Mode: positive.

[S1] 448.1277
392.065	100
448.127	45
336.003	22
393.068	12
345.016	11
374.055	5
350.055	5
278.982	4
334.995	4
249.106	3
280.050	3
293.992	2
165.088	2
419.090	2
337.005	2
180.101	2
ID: Reads as metal adduct ion. RT = 4.2 min

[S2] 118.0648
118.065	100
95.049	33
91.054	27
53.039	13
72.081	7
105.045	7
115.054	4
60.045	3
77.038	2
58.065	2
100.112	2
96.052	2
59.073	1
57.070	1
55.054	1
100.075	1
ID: Ion formula C8H8N+; adduct and structure open. RT = 4.5 min

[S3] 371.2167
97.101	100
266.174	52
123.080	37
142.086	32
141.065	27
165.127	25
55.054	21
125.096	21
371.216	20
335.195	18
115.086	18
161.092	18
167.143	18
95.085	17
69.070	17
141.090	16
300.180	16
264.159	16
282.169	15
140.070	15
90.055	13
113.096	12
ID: Precursor loses 2 H2O to 335.195. Ranked ion formulas (unconfirmed): C18H31N2O6+ (score 0.76, explains 100%). The first would be C18H30N2O6 as [M+H]+. If C18H31N2O6+: main product ions: 335.195 C18H27N2O4+, 300.180 C15H26NO5+, 282.169 C15H24NO4+, 266.174 C15H24NO3+, 264.159 C15H22NO3+, 167.143 C11H19O+, 165.127 C11H17O+, 161.092 C6H13N2O3+, 142.086 C7H12NO2+, 141.090 C8H13O2+, 141.065 C6H9N2O2+, 140.070 C7H10NO2+, 125.096 C8H13O+, 123.080 C8H11O+, 115.086 C5H11N2O+, 113.096 C7H13O+, 97.101 C7H13+, 95.085 C7H11+, 90.055 C3H8NO2+, 69.070 C5H9+, 55.054 C4H7+. RT = 4.5 min

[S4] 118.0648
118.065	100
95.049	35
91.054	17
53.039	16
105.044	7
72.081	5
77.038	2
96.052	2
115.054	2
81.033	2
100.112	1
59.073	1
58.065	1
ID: Tentative composition C8H8N+. RT = 4.9 min

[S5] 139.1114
139.112	100	C9H15O+ (precursor)
121.028	71
93.070	42	C7H9+ (loss of C2H6O)
97.065	35	C6H9O+ (loss of C3H6)
121.101	32	C9H13+ (loss of H2O)
81.070	29	C6H9+ (loss of C3H6O)
95.085	26	C7H11+ (loss of C2H4O)
83.049	26	C5H7O+ (loss of C4H8)
69.070	19	C5H9+ (loss of C4H6O)
111.044	19
79.054	18	C6H7+ (loss of C3H8O)
95.013	13
95.049	11	C6H7O+ (loss of C3H8)
67.054	11	C5H7+ (loss of C4H8O)
69.033	10	C4H5O+ (loss of C5H10)
55.054	10	C4H7+ (loss of C5H8O)
56.965	10
116.966	9
97.028	8
111.080	8	C7H11O+ (loss of C2H4)
121.064	7
57.034	7	C3H5O+ (loss of C6H10)
ID: Likely formula C9H14O ([M+H]+, ion C9H15O+). RT = 4.1 min

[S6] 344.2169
238.143	100	C13H20NO3+
327.191	63	C16H27N2O5+ (loss of NH3)
177.088	51
197.092	41	C9H13N2O3+
111.080	38	C7H11O+
83.085	34	C6H11+
210.148	34	C12H20NO2+
207.098	32
256.154	28	C13H22NO4+ (loss of C3H8N2O)
163.072	23
128.070	19	C6H10NO2+
181.122	15	C11H17O2+
203.104	15
243.097	14	C10H15N2O5+
321.034	14
90.055	14	C3H8NO2+
225.087	13
309.181	9	C16H25N2O4+ (loss of H2O + NH3)
163.036	9
239.146	9
55.054	8	C4H7+
169.097	8	C8H13N2O2+
ID: Likely formula C16H26N2O5 ([M+NH4]+, ion C16H30N3O5+). RT = 4.5 min

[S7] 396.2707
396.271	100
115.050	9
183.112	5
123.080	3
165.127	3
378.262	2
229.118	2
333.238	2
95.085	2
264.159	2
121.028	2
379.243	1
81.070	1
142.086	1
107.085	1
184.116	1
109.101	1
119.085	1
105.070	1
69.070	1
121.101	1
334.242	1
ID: Ranked ion formulas (unconfirmed): C18H34N7O3+ (score 0.81, explains 85%). The first would be C18H33N7O3 as [M+H]+. If C18H34N7O3+: fragments: 379.243 C18H31N6O3+, 333.238 C17H29N6O+, 183.112 C9H15N2O2+, 165.127 C11H17O+, 142.086 C7H12NO2+, 123.080 C8H11O+, 121.101 C9H13+, 121.028 C7H5O2+, 119.085 C9H11+, 115.050 C4H7N2O2+, 109.101 C8H13+, 107.085 C8H11+, 105.070 C8H9+, 95.085 C7H11+, 81.070 C6H9+, 69.070 C5H9+. RT = 4.4 min

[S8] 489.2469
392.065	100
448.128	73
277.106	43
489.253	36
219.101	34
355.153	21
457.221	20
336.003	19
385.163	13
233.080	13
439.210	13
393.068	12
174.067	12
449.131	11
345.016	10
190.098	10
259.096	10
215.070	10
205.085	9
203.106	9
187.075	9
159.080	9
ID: Precursor loses CH4O to 457.221. RT = 4.4 min

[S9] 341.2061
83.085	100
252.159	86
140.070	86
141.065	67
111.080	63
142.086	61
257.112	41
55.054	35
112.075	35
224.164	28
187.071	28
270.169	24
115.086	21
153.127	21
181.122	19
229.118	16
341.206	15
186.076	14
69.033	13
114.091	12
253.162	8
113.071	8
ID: Tentative composition C20H30NaO3+. May be an in-source fragment. Much of the strong signal is not assigned to this ion. RT = 4.2 min

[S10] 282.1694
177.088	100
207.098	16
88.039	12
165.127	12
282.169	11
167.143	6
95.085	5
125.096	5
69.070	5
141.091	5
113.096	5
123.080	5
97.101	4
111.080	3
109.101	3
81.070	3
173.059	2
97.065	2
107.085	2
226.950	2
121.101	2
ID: Ion formula C15H24NO4+; adduct and structure open. Much of the strong signal is not assigned to this ion. RT = 4.4 min

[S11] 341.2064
125.096	100	C8H13O+
97.101	85	C7H13+
252.159	78	C14H22NO3+ (loss of C3H7NO2)
181.122	57	C11H17O2+
224.164	26	C13H22NO2+
128.070	23	C6H10NO2+
270.169	17	C14H24NO4+ (loss of C3H5NO)
55.054	17	C4H7+
83.085	16	C6H11+
167.143	15	C11H19O+
296.127	13
140.070	13	C7H10NO2+
341.207	12	C17H29N2O5+ (precursor)
153.127	12	C10H17O+
90.055	11	C3H8NO2+
197.092	10	C9H13N2O3+
111.080	10	C7H11O+
156.101	10	C8H14NO2+
142.086	9	C7H12NO2+
69.070	9	C5H9+
141.065	9	C6H9N2O2+
154.049	8	C7H8NO3+
ID: Tentative composition C17H29N2O5+. RT = 4.6 min

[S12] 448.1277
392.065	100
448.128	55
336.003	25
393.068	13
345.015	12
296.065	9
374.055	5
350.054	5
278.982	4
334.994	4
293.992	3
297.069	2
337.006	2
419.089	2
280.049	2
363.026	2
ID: Reads as metal adduct ion. RT = 4.5 min

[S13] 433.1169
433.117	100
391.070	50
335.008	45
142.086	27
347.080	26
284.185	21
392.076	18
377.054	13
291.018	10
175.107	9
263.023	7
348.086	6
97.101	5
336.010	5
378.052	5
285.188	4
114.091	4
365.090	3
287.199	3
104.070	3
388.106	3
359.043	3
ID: Precursor loses C3H6 to 391.070, C4H8 to 377.054. Fragments with one fitting formula: 142.086 C7H12NO2+, 114.091 C6H12NO+, 104.070 C4H10NO2+, 97.101 C7H13+. Ranked ion formulas (unconfirmed): C27H17N2O4+ (score 0.43, explains 68%). RT = 4.9 min

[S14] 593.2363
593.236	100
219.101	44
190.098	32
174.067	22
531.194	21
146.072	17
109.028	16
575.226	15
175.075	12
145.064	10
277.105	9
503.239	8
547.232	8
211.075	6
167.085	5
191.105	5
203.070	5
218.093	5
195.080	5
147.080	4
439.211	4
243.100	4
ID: Precursor loses H2O to 575.226, CH2O2 to 547.232. Fragments with one fitting formula: 109.028 C6H5O2+. Ranked ion formulas (unconfirmed): C34H33N4O6+ (score 0.15, explains 93%). RT = 4.6 min

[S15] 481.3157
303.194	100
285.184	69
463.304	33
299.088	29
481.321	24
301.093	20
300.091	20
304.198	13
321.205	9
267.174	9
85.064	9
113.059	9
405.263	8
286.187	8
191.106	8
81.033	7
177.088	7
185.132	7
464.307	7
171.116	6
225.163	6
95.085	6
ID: Likely formula C27H44O7 ([M+H]+, ion C27H45O7+). RT = 4.2 min

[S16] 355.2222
203.070	100
266.174	100	C15H24NO3+ (loss of C3H7NO2)
125.096	73	C8H13O+
355.221	49	C18H31N2O5+ (precursor)
169.158	48	C11H21O+
97.101	47	C7H13+
187.071	36	C7H11N2O4+
142.086	34	C7H12NO2+
141.065	32	C6H9N2O2+
186.076	22	C8H12NO4+
167.143	22	C11H19O+
284.185	21	C15H26NO4+ (loss of C3H5NO)
62.060	18	C2H8NO+
90.055	17	C3H8NO2+
151.148	16	C11H19+
95.085	14	C7H11+
211.107	11	C10H15N2O3+
338.268	11
248.164	11	C15H22NO2+
99.080	10	C6H11O+
55.054	10	C4H7+
267.178	10
ID: Tentative composition C18H31N2O5+. This scan alone may not settle the call. RT = 4.4 min.
Structure candidates for C18H30N2O5 [M+H]+, most likely first: CCC(C)C1OC(=O)C(C)NC(=O)CN(C)C(=O)C(C)(C)C(=O)C1C, p=11% | other, p=89%

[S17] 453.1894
79.054	100	C6H7+
107.085	100	C8H11+
107.049	95	C7H7O+
135.080	68	C9H11O+
453.189	53	C26H29O7+ (precursor)
179.106	35	C11H15O2+
275.090	22	C15H15O5+
133.101	16	C10H13+
161.096	15	C11H13O+
91.054	15	C7H7+
105.070	11	C8H9+
117.069	9	C9H9+
93.070	9	C7H9+
231.064	6	C13H11O4+
119.049	6	C8H7O+
95.049	5	C6H7O+
119.085	5	C9H11+
108.089	5
85.065	5	C5H9O+
381.169	4	C23H25O5+ (loss of C3H4O2)
108.052	4
55.018	4	C3H3O+
ID: Tentative composition C26H29O7+. RT = 4.8 min

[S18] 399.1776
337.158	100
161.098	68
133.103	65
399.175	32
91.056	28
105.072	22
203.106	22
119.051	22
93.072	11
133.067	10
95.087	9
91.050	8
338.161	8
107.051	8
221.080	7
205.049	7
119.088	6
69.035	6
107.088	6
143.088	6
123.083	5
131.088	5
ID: Tentative composition C23H27O6+. This scan alone may not settle the call. Much of the strong signal is not assigned to this ion. RT = 4.3 min

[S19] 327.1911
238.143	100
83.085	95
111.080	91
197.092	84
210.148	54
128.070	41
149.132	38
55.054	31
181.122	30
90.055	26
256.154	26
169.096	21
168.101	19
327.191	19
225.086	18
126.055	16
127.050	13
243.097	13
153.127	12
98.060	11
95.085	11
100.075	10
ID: Fragments with one fitting formula: 169.096 C8H13N2O2+, 153.127 C10H17O+, 149.132 C11H17+, 128.070 C6H10NO2+, 127.050 C5H7N2O2+, 126.055 C6H8NO2+, 111.080 C7H11O+, 100.075 C5H10NO+, 98.060 C5H8NO+, 95.085 C7H11+, 90.055 C3H8NO2+, 83.085 C6H11+, 55.054 C4H7+. Ranked ion formulas (unconfirmed): C16H27N2O5+ (score 0.33, explains 100%). RT = 4.5 min

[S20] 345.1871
177.088	100	C7H9N6+
207.098	55
163.072	54	C6H7N6+
239.124	8	C9H15N6O2+
178.092	4
269.135	4
253.140	3
208.102	3
283.150	3
ID: Tentative composition C13H25N6O5+. This ion alone may not settle the call. RT = 4.4 min

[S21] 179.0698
161.059	100	C10H9O2+ (loss of H2O)
179.070	62	C10H11O3+ (precursor)
133.064	30	C9H9O+ (loss of CH2O2)
151.075	7	C9H11O2+ (loss of CO)
162.063	6
105.070	3
ID: [M+H]+ of C10H10O3; best candidate, uncertain: 4-Methoxycinnamic acid, COc1ccc(C=CC(=O)O)cc1. Likely class: Cinnamic acids and derivatives. RT = 4.5 min.
Structure candidates for C10H10O3 [M+H]+, most likely first: 4-Methoxycinnamic acid, COc1ccc(C=CC(=O)O)cc1, p=68% | other, p=32%

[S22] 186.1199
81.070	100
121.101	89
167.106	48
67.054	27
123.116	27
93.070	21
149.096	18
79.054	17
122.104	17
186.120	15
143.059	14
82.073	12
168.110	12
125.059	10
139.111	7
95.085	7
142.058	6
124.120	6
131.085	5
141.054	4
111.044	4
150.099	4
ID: Likely formula C10H16O3 ([M+H]+, ion C10H17O3+). The selected precursor is its M+1 isotope peak. RT = 5.0 min

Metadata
Organism: Alternaria
Acquired on: Q Exactive
Method: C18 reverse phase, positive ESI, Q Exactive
Extract: ethyl acetate
Time: 3 weeks
Material: fungal culture extract
Data set: Chemical and Genetic Fungal Diversity
Repository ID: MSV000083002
